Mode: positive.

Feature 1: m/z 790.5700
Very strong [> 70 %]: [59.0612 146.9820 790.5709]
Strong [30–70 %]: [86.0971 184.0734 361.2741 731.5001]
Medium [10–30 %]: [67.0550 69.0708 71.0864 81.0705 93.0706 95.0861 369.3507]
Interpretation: Precursor loses C3H9N to 731.5001. Ion formula probably C44H82NNaO7P+. Likely class: Glycerophospholipids. Another ion of the same compound would help confirm this. (p = 0.89). Elutes at 8.3 min.

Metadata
Sample origin: Homo sapiens
Preparation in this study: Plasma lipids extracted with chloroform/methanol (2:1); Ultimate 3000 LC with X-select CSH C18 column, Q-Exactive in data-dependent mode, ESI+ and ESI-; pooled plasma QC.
Extract: chloroform/methanol (2:1)
Material: plasma
Dataset: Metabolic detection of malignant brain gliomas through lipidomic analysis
Keywords: Malignant brain gliomas, Lipidomics
